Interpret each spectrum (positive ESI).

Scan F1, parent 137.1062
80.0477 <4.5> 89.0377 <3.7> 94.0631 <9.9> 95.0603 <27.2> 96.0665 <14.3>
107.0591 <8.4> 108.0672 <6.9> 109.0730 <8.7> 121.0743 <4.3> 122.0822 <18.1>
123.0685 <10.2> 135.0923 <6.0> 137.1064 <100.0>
C8H13N2+; most likely C8H12N2 as [M+H]+. No structure assigned. (p = 0.83). Observed at 0.5 min.
Peaks: 95.0603 C5H7N2+ (C3H6 lost); 107.0591 C6H7N2+ (C2H6 lost); 108.0672 C6H8N2+•; 121.0743 C7H9N2+ (CH4 lost); 122.0822 C7H10N2+•; 137.1064 C8H13N2+ (precursor)

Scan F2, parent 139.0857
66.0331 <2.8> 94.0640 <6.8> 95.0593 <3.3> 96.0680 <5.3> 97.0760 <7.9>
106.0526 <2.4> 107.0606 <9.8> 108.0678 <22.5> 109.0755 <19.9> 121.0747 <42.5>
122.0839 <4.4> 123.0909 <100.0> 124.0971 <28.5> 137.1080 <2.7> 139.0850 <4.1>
Best ion formula, uncertain: C7H11N2O+. Observed at 0.8 min.

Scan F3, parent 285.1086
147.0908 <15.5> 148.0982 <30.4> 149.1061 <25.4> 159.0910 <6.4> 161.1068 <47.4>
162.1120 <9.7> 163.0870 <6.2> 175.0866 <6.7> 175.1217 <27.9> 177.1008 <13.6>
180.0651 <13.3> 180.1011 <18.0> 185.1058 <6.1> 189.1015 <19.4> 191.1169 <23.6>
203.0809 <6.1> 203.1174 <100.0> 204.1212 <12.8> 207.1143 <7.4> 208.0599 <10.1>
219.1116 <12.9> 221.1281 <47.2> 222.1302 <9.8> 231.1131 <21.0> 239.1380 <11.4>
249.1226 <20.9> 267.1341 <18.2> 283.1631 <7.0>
Fragments with one fitting formula: 149.1061 C9H13N2+. Tentative formulas, best first: C12H17N2O6+ (75% of fragment height). Observed at 0.7 min.

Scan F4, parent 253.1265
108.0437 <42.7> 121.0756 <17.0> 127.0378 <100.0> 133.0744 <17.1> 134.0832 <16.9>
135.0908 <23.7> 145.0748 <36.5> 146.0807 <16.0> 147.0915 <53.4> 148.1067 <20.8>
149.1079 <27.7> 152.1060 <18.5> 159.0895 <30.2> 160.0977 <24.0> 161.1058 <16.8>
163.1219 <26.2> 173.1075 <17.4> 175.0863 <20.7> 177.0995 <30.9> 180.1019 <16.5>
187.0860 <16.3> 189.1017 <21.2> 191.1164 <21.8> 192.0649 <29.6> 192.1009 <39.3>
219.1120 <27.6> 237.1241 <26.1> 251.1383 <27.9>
Fragments with one fitting formula: 148.1067 C5H14N3O2+, 145.0748 C9H9N2+. Observed at 0.7 min.

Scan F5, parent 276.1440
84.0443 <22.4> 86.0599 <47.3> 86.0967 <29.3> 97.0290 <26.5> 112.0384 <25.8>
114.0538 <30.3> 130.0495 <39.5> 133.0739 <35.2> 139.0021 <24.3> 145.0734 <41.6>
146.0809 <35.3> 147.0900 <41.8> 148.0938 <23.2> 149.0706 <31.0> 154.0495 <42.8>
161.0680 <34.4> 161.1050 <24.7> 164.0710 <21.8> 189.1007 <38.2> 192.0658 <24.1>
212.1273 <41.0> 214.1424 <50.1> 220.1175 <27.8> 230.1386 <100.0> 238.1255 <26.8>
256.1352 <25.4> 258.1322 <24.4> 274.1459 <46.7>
Best ion formula, uncertain: C12H22NO6+. (p = 0.81). Observed at 0.4 min.
Peaks: 84.0443 C4H6NO+; 86.0599 C4H8NO+; 86.0967 C5H12N+; 97.0290 C5H5O2+; 112.0384 C5H6NO2+; 114.0538 C5H8NO2+; 130.0495 C5H8NO3+; 146.0809 C6H12NO3+; 192.0658 C10H10NO3+ (C2H12O3 lost); 212.1273 C11H18NO3+ (CH2O2 + H2O lost); 214.1424 C11H20NO3+ (CH2O3 lost); 220.1175 C9H18NO5+ (C3H4O lost); 230.1386 C11H20NO4+ (CH2O2 lost); 238.1255 C9H20NO6+ (C3H2 lost); 258.1322 C12H20NO5+ (H2O lost)

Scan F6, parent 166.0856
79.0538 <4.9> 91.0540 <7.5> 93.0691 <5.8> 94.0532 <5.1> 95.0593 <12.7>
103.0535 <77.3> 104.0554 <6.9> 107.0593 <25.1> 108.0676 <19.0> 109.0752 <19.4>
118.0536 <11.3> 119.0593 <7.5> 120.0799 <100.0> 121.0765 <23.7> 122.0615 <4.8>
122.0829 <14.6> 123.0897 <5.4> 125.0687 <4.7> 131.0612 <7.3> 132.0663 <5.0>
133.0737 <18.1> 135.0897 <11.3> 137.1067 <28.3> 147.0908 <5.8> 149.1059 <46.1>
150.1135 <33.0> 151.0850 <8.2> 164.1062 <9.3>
C9H12NO2+; most likely C9H11NO2 as [M+H]+. No structure assigned. Some main peaks are unassigned, so the spectrum may be mixed. Observed at 0.5 min.

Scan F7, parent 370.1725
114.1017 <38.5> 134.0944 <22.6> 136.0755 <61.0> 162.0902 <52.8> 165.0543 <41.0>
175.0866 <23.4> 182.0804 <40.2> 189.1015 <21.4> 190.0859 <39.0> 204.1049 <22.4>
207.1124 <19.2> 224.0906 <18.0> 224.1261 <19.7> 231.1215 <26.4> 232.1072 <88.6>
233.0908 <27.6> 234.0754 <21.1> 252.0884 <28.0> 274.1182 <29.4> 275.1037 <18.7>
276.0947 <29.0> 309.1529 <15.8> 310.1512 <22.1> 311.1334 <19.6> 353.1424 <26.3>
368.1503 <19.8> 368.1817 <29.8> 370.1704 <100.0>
Precursor loses NH3 to 353.1424, C2H4O2 to 310.1512. Fragments with one fitting formula: 136.0755 C8H10NO+. Tentative formulas, best first: C18H25N3NaO4+ (87% of fragment height). Observed at 0.3 min.

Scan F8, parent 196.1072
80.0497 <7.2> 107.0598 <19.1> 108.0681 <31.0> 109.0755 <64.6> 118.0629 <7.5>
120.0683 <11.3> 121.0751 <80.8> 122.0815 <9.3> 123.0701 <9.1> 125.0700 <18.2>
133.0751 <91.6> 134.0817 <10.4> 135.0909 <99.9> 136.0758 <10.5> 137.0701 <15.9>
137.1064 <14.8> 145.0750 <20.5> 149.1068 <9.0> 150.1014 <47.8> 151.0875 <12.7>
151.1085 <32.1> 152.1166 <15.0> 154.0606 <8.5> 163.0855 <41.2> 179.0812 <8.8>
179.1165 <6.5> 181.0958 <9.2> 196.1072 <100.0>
Best ion formula, uncertain: C9H14N3O2+. The call may need more than this one scan. (p = 0.84). Observed at 0.5 min.
Peaks: 80.0497 C5H6N+; 107.0598 C6H7N2+ (C3H7NO2 lost); 108.0681 C6H8N2+•; 109.0755 C6H9N2+ (C3H5NO2 lost); 120.0683 C7H8N2+•; 121.0751 C7H9N2+ (C2H5NO2 lost); 125.0700 C6H9N2O+ (C3H5NO lost); 133.0751 C8H9N2+ (CH5NO2 lost); 135.0909 C8H11N2+ (CH3NO2 lost); 136.0758 C8H10NO+ (CH4N2O lost); 137.0701 C7H9N2O+ (C2H5NO lost); 137.1064 C8H13N2+ (CHNO2 lost); 150.1014 C8H12N3+ (CH2O2 lost); 151.1085 C8H13N3+•; 152.1166 C8H14N3+ (CO2 lost); 154.0606 C6H8N3O2+ (C3H6 lost); 179.0812 C9H11N2O2+ (NH3 lost); 196.1072 C9H14N3O2+ (precursor)

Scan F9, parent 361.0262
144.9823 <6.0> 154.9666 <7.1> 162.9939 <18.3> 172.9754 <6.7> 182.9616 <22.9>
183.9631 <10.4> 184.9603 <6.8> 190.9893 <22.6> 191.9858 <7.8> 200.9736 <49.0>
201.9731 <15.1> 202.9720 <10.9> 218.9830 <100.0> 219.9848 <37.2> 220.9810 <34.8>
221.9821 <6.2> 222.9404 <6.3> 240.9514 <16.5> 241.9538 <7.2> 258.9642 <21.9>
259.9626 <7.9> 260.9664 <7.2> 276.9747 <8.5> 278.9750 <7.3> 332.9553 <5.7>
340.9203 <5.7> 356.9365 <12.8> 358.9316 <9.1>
Likely inorganic or metal-containing ion. (p = 0.80). Observed at 0.2 min.

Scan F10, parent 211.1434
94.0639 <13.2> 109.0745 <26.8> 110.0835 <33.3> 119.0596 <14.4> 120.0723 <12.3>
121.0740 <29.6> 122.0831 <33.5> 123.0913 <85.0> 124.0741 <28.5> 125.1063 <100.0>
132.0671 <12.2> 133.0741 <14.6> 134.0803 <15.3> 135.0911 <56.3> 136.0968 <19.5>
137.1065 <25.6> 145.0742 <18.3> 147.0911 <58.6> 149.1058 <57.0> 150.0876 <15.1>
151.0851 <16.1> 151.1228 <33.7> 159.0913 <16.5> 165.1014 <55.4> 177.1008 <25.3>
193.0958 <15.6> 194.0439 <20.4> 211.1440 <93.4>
C11H19N2O2+; most likely C11H18N2O2 as [M+H]+. No structure assigned. (p = 0.84). Observed at 0.8 min.
Peaks: 94.0639 C6H8N+; 109.0745 C6H9N2+; 122.0831 C7H10N2+•; 123.0913 C7H11N2+ (C4H8O2 lost); 124.0741 C7H10NO+ (C4H9NO lost); 125.1063 C7H13N2+ (C4H6O2 lost); 132.0671 C8H8N2+•; 135.0911 C8H11N2+ (C3H8O2 lost); 137.1065 C8H13N2+ (C3H6O2 lost); 145.0742 C9H9N2+ (C2H10O2 lost); 149.1058 C9H13N2+ (C2H6O2 lost); 151.0851 C8H11N2O+ (C3H8O lost); 151.1228 C9H15N2+ (C2H4O2 lost); 159.0913 C10H11N2+ (CH8O2 lost); 165.1014 C9H13N2O+ (C2H6O lost); 177.1008 C10H13N2O+ (CH6O lost); 211.1440 C11H19N2O2+ (precursor)

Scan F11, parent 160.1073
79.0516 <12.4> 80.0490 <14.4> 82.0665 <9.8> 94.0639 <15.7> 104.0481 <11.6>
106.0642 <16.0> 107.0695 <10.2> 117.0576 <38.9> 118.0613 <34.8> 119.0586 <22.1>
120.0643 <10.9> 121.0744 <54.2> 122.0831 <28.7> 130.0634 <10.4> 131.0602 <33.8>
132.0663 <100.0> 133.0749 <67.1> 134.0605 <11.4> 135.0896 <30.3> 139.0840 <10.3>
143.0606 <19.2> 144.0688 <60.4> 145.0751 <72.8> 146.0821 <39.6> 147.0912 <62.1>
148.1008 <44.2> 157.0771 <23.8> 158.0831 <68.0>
Fragments with one fitting formula: 107.0695 C4H11O3+, 80.0490 C5H6N+. Observed at 0.4 min.

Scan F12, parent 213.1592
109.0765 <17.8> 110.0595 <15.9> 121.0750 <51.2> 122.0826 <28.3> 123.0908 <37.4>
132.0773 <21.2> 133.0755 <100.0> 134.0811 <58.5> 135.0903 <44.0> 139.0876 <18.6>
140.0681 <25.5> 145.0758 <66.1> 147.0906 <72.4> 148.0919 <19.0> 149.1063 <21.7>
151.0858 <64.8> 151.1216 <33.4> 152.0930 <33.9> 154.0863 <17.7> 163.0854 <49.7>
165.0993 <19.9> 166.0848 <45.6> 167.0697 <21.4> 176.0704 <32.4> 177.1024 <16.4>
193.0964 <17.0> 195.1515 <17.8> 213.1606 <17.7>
C11H21N2O2+; most likely C11H20N2O2 as [M+H]+. No structure assigned. Observed at 0.6 min.

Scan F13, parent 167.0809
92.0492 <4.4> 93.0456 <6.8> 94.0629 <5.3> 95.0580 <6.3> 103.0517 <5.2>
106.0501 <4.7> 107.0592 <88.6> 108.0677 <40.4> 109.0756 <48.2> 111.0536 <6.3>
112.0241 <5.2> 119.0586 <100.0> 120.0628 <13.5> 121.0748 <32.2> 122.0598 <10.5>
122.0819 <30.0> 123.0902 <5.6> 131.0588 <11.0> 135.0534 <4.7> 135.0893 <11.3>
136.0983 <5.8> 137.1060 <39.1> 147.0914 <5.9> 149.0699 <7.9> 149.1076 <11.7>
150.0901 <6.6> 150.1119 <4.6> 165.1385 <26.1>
C8H11N2O2+; most likely C8H10N2O2 as [M+H]+. No structure assigned. (p = 0.75). Observed at 0.6 min.
Peaks: 92.0492 C6H6N+ (C2H5NO2 lost); 107.0592 C6H7N2+ (C2H4O2 lost); 108.0677 C6H8N2+•; 109.0756 C6H9N2+ (C2H2O2 lost); 111.0536 C5H7N2O+ (C3H4O lost); 119.0586 C7H7N2+ (CH4O2 lost); 121.0748 C7H9N2+ (CH2O2 lost); 122.0598 C7H8NO+ (CH3NO lost); 123.0902 C7H11N2+ (CO2 lost); 131.0588 C8H7N2+ (2 H2O lost); 149.0699 C8H9N2O+ (H2O lost)
Ranked candidates for C8H10N2O2 [M+H]+: [(7S)-7,8-dihydro-5H-pyrano[3,4-b]pyrazin-7-yl]methanol, OCC1Cc2nccnc2CO1: 25%; 5,7,8,9-tetrahydrooxepino[3,4-b]pyrazin-8-ol, OC1COCc2nccnc2C1: 21%; not listed: 54%

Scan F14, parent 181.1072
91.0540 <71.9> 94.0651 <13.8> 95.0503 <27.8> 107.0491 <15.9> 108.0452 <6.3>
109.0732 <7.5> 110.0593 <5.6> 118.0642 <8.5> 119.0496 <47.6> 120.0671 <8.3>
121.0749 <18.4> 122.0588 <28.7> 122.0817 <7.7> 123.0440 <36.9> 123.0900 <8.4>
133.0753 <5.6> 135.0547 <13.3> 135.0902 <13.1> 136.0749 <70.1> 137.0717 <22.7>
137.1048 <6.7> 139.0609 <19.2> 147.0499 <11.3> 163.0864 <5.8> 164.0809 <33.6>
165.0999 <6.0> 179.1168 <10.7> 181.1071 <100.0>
Best ion formula, uncertain: C8H13N4O+. Observed at 0.3 min.

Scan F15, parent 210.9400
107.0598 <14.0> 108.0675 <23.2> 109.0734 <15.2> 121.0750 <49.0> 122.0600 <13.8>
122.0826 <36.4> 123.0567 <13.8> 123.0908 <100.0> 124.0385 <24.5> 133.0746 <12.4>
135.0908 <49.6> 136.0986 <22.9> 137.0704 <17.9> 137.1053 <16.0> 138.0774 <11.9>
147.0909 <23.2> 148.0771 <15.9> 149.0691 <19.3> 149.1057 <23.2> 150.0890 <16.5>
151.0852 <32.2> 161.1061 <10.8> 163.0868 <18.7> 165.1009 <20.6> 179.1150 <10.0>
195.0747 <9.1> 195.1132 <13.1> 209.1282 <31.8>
Not annotated. Observed at 0.3 min.

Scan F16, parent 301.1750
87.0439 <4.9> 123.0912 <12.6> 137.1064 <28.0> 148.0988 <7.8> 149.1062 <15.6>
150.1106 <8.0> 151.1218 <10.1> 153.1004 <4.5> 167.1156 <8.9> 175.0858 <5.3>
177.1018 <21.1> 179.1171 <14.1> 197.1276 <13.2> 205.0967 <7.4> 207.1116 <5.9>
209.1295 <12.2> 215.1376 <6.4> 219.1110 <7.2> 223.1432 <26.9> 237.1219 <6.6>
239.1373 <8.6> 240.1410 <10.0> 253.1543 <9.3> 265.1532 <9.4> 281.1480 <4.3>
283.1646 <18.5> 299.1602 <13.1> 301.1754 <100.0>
Precursor loses 2 H2O to 265.1532. Tentative formulas, best first: C14H25N2O5+ (80% of fragment height). If right, neutral C14H24N2O5, [M+H]+. Assuming C14H25N2O5+: fragments: 283.1646 C14H23N2O4+, 265.1532 C14H21N2O3+, 253.1543 C13H21N2O3+, 239.1373 C12H19N2O3+, 237.1219 C12H17N2O3+, 223.1432 C12H19N2O2+, 219.1110 C12H15N2O2+, 215.1376 C10H19N2O3+, 207.1116 C11H15N2O2+, 205.0967 C11H13N2O2+, 197.1276 C10H17N2O2+, 179.1171 C10H15N2O+, 153.1004 C8H13N2O+, 151.1218 C9H15N2+, 150.1106 C6H16NO3+, 149.1062 C9H13N2+, 137.1064 C8H13N2+, 123.0912 C7H11N2+, 87.0439 C4H7O2+. Observed at 0.5 min.

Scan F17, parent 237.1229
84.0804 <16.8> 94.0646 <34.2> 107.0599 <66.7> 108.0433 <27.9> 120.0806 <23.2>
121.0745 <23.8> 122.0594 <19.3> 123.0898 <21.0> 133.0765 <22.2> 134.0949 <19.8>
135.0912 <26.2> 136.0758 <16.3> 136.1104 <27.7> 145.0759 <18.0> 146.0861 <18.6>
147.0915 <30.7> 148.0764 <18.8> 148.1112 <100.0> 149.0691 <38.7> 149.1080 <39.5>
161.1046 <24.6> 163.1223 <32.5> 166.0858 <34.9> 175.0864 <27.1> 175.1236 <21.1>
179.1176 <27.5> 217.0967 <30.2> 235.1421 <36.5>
C12H17N2O3+; most likely C12H16N2O3 as [M+H]+. No structure assigned. (p = 0.76). Observed at 0.8 min.
Peaks: 84.0804 C5H10N+; 94.0646 C6H8N+; 107.0599 C6H7N2+; 108.0433 C6H6NO+; 120.0806 C8H10N+; 121.0745 C7H9N2+; 122.0594 C7H8NO+; 123.0898 C7H11N2+; 133.0765 C8H9N2+; 134.0949 C9H12N+; 135.0912 C8H11N2+; 136.0758 C8H10NO+; 136.1104 C9H14N+; 145.0759 C9H9N2+ (C3H8O3 lost); 148.1112 C10H14N+ (C2H3NO3 lost); 149.0691 C8H9N2O+ (C4H8O2 lost); 163.1223 C10H15N2+ (C2H2O3 lost); 166.0858 C9H12NO2+ (C3H5NO lost); 175.0864 C10H11N2O+ (C2H6O2 lost); 179.1176 C10H15N2O+ (C2H2O2 lost)

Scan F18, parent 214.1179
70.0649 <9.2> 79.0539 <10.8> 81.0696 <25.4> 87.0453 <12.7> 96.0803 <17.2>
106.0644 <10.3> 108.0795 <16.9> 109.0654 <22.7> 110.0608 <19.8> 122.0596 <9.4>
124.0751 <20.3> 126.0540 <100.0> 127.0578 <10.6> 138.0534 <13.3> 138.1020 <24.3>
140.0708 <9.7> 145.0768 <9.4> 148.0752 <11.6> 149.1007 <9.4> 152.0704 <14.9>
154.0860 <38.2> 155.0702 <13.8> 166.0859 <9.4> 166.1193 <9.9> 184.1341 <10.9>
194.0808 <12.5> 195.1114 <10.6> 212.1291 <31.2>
Best ion formula, uncertain: C9H16N3O3+. (p = 0.64). Observed at 0.5 min.
Peaks: 70.0649 C4H8N+; 79.0539 C6H7+; 81.0696 C6H9+; 96.0803 C6H10N+; 106.0644 C7H8N+; 108.0795 C7H10N+; 122.0596 C7H8NO+ (C2H8N2O2 lost); 124.0751 C7H10NO+ (C2H6N2O2 lost); 126.0540 C6H8NO2+ (C3H8N2O lost); 138.0534 C7H8NO2+ (C2H8N2O lost); 138.1020 C7H12N3+ (C2H4O3 lost); 140.0708 C7H10NO2+ (C2H6N2O lost); 152.0704 C8H10NO2+ (CH6N2O lost); 154.0860 C8H12NO2+ (CH4N2O lost); 155.0702 C8H11O3+ (CH5N3 lost)

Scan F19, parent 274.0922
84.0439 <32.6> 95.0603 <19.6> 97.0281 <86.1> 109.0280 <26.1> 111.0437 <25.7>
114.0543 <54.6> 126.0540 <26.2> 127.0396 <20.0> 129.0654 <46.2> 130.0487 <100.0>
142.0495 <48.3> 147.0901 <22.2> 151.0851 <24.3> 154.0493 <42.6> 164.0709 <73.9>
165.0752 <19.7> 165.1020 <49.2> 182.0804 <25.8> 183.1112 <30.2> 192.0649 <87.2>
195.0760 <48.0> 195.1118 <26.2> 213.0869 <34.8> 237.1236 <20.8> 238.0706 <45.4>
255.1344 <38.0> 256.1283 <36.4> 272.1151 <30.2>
Best ion formula, uncertain: C11H16NO7+. This scan alone may not settle the call. (p = 0.79). Observed at 0.3 min.
Peaks: 84.0439 C4H6NO+; 97.0281 C5H5O2+; 109.0280 C6H5O2+; 111.0437 C6H7O2+; 114.0543 C5H8NO2+; 126.0540 C6H8NO2+; 130.0487 C5H8NO3+; 142.0495 C6H8NO3+; 154.0493 C7H8NO3+; 164.0709 C9H10NO2+; 182.0804 C9H12NO3+ (C2H4O4 lost); 192.0649 C10H10NO3+ (CH6O4 lost); 238.0706 C11H12NO5+ (2 H2O lost)

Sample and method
Organism: Solanum tuberosum
Instrument: maXis
Preparation in this study: C18 reversed-phase UHPLC on a Bruker maXis Impact, positive polarity, LC-MS and LC-MS/MS.
Study design: Metabolite profiling of potato samples, probably covering several varieties or preparations with three replicates each. The runs include blanks and standard mixes.
Sample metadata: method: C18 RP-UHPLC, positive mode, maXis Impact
Title: Food potato 2018
Tags: Food, potato
